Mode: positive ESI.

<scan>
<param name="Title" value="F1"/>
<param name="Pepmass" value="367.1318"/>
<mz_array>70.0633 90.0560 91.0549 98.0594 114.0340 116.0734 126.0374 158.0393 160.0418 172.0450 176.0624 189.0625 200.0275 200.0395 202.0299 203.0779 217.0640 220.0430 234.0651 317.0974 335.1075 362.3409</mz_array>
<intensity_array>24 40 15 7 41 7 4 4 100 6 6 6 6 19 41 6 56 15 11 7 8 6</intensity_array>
<ann>"" "C3H8NO2+" "C7H7+" "C5H8NO+" "" "" "C6H8NS+" "" "C6H10NO2S+" "" "" "" "" "" "" "" "" "C11H10NO2S+" "" "C16H17N2O3S+ (loss of CH6O2)" "C16H19N2O4S+ (loss of CH4O)" ""</ann>
</scan>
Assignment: [M+H]+ of C17H22N2O5S; a weak lead is COC(=O)C(NC(=O)Cc1ccccc1)C1NC(C(=O)O)C(C)(C)S1 or something close to it. tR 0.6 min.
Possible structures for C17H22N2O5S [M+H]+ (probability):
COC(=O)C(NC(=O)Cc1ccccc1)C1NC(C(=O)O)C(C)(C)S1: 34%
other: 66%

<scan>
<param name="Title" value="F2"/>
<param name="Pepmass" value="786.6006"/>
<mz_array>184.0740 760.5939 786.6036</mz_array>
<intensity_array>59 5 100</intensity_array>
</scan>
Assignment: Ion formula C44H85NO8P+; adduct and structure open. Class: Glycerophospholipids. A better scan would help confirm this. tR 0.6 min.

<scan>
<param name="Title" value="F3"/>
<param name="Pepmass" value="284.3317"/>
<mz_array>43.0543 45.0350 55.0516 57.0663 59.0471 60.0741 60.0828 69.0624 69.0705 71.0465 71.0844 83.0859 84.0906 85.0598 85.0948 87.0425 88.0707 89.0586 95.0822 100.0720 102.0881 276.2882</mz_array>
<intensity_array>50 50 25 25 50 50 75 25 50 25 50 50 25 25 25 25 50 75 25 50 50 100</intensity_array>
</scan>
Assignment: Fragments with one fitting formula: 83.0859 C6H11+, 71.0844 C5H11+, 69.0705 C5H9+, 43.0543 C3H7+. No confident formula. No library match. tR 0.7 min.

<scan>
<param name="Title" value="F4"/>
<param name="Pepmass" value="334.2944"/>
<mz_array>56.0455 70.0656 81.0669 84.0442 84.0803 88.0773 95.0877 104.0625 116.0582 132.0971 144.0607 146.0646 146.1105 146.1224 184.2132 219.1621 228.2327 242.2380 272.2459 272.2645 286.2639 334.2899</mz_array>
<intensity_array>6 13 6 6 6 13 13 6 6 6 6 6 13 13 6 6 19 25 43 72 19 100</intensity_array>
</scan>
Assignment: Fragments with one fitting formula: 84.0803 C5H10N+, 84.0442 C4H6NO+, 70.0656 C4H8N+. No confident formula. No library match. tR 0.7 min.

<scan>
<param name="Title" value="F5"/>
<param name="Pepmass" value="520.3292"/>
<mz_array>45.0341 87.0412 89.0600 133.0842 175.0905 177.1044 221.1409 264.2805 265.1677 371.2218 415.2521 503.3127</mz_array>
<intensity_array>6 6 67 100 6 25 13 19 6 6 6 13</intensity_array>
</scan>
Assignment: [M+NH4]+ of C22H46O12; best candidate, uncertain: undecaethylene glycol, OCCOCCOCCOCCOCCOCCOCCOCCOCCOCCOCCO. Much of the strong signal is not assigned to this ion. tR 0.7 min.

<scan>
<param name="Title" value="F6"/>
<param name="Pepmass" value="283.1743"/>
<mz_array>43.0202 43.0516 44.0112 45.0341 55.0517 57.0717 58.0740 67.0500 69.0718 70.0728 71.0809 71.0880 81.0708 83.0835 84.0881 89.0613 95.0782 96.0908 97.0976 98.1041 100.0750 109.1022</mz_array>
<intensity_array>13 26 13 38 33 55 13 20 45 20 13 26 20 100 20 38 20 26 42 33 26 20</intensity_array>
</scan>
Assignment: Tentative composition C12H27O7+. This ion alone may not settle the call. Much of the strong signal is not assigned to this ion. The spectrum may be mixed. tR 0.7 min.

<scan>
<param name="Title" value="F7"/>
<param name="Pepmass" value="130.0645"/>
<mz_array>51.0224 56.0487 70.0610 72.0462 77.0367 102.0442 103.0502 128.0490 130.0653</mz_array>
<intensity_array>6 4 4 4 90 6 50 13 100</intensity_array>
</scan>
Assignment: Ion formula C9H8N+; adduct and structure open. A better scan would help confirm this. Much of the strong signal is not assigned to this ion. tR 0.7 min.

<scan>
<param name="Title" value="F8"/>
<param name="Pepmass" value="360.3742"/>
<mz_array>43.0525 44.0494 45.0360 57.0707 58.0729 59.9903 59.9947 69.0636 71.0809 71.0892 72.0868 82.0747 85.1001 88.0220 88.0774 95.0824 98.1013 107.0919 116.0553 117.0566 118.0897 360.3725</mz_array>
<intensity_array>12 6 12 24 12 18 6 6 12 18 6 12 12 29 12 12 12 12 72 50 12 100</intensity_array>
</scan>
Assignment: Tentative composition C22H48NO2+. The selected precursor is its M+2 isotope peak. The spectrum may be mixed. tR 0.7 min.

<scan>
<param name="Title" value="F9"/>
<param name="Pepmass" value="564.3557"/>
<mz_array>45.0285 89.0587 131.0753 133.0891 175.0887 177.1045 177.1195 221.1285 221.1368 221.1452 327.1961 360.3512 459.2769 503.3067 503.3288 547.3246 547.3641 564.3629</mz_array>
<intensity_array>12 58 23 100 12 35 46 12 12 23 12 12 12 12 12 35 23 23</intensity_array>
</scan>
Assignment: Tentative composition C24H54NO13+. tR 0.7 min.

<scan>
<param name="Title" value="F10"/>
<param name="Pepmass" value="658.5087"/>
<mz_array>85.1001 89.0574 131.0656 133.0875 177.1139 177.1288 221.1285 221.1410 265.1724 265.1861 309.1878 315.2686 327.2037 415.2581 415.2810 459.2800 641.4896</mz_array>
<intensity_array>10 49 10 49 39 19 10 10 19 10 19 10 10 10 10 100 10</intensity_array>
<ann>"C6H13+" "" "" "" "" "" "" "" "" "" "C14H29O7+" "C22H35O+" "" "" "" "C20H43O11+" ""</ann>
</scan>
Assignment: Tentative composition C33H72NO11+. tR 0.7 min.

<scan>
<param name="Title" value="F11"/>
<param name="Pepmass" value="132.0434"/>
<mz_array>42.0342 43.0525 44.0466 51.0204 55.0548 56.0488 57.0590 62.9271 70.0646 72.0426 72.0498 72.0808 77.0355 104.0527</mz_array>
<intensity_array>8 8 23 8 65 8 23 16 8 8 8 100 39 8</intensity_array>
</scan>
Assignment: Ion formula C8H6NO+; adduct and structure open. May be an in-source fragment. Much of the strong signal is not assigned to this ion. tR 0.7 min.

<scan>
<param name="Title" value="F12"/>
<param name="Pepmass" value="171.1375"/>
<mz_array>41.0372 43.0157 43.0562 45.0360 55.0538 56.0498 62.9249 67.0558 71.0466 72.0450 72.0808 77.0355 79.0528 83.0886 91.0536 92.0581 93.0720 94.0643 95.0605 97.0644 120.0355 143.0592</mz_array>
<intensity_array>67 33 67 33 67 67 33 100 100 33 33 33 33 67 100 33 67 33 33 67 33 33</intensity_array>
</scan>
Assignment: Tentative composition C10H19O2+. Much of the strong signal is not assigned to this ion. tR 0.7 min.

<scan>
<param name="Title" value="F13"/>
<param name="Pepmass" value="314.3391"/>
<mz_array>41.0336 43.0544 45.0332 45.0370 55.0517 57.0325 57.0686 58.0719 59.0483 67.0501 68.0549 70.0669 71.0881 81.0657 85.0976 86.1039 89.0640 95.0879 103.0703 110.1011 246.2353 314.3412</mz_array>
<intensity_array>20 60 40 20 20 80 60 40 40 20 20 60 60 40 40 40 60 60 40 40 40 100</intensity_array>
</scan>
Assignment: Fragments with one fitting formula: 59.0483 C3H7O+, 57.0686 C4H9+, 57.0325 C3H5O+, 45.0332 C2H5O+, 43.0544 C3H7+. No confident formula. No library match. The spectrum may be mixed. tR 0.7 min.

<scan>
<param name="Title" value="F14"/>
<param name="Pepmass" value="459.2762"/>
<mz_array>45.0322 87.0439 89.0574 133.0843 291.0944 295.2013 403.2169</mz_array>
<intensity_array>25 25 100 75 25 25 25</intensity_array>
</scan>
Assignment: Tentative composition C20H43O11+. A better scan would help confirm this. Much of the strong signal is not assigned to this ion. tR 0.7 min.

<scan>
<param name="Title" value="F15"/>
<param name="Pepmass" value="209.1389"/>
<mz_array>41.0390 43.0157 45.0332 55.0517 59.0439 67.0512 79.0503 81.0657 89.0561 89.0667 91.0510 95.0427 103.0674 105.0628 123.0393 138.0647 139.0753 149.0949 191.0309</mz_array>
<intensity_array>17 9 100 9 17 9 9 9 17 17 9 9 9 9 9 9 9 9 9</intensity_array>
<ann>"C3H5+" "" "C2H5O+" "" "" "" "" "" "" "" "" "" "" "" "" "" "C8H11O2+ (loss of CH10O3)" "" ""</ann>
</scan>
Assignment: [M+H]+ of C9H20O5; best candidate, uncertain: COCCOCCOCCOCCO. tR 0.7 min.
Possible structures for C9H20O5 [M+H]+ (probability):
COCCOCCOCCOCCO: 66%
other: 34%

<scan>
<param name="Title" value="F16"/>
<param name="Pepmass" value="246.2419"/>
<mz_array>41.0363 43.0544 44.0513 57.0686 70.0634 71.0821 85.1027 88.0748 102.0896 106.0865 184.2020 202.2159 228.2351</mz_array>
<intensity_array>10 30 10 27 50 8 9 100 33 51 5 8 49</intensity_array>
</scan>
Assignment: Fragments with one fitting formula: 106.0865 C4H12NO2+, 88.0748 C4H10NO+, 57.0686 C4H9+, 43.0544 C3H7+. No confident formula. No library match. tR 0.7 min.

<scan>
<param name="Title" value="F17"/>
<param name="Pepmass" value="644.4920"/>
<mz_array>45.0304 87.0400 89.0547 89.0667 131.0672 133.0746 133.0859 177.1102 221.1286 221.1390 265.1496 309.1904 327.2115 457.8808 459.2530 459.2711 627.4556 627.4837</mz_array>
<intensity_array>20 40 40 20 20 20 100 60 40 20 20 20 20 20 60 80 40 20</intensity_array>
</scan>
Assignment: [M+NH4]+ of C32H66O11; a weak lead is CCCCCCCCCCCCOCCOCCOCCOCCOCCOCCOCCOCCOCCOCCO or something close to it. tR 0.7 min.

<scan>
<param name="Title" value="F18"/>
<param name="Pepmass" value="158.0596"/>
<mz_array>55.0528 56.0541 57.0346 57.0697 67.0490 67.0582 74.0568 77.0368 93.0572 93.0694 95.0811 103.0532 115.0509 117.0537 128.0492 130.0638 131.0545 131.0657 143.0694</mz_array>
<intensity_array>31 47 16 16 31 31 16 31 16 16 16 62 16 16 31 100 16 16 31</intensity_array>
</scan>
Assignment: Ion formula C10H8NO+; adduct and structure open. A better scan would help confirm this. tR 0.7 min.

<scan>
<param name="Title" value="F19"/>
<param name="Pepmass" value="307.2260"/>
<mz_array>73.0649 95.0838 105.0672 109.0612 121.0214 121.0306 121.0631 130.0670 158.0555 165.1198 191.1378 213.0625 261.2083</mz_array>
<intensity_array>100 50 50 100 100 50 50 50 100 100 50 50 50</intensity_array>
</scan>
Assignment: Tentative composition C19H31O3+. The call may need more than this one scan. Much of the strong signal is not assigned to this ion. tR 0.7 min.

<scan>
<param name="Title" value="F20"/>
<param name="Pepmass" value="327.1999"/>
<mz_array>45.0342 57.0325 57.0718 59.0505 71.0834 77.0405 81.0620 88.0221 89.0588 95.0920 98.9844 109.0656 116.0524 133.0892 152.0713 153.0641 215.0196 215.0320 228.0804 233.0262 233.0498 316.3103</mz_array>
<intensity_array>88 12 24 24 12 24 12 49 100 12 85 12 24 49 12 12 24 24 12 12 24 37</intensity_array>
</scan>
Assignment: [M+H]+ of C14H30O8; best candidate, uncertain: heptaethylene glycol, OCCOCCOCCOCCOCCOCCOCCO. Much of the strong signal is not assigned to this ion. tR 0.7 min.

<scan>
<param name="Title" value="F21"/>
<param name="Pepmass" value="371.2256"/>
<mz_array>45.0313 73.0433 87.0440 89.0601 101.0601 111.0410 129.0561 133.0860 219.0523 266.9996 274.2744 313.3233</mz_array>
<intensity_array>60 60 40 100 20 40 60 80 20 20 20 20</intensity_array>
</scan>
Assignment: Tentative composition C16H35O9+. This ion alone may not settle the call. tR 0.7 min.

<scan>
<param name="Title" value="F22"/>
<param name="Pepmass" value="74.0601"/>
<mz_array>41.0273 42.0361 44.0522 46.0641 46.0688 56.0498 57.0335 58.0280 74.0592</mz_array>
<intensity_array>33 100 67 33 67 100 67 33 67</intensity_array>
<ann>"" "" "" "C2H8N+ (loss of CO)" "" "C3H6N+ (loss of H2O)" "C3H5O+ (loss of NH3)" "C2H4NO+ (loss of CH4)" "precursor"</ann>
</scan>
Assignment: Likely formula C3H7NO ([M+H]+, ion C3H8NO+). tR 0.8 min.
Possible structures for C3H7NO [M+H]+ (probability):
Dimethylformamide, CN(C)C=O: 37%
N-Methylacetamide, CNC(C)=O: 5%
Propanamide, CCC(N)=O: 4%
other: 54%

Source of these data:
Organism: Homo sapiens
MS platform: ABI Sciex 6600 TripleTOF
Study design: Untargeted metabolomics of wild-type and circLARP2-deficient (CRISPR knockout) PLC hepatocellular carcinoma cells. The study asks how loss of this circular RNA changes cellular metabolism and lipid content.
Sample metadata: material: Cultured cells; strain: PLC/PRF/5 (PLC) hepatocellular carcinoma cell line; genotype: wild type; chromatography: HILIC; ACQUITY UPLC BEH Amide (100 x 2.1mm,1.7um)
Project: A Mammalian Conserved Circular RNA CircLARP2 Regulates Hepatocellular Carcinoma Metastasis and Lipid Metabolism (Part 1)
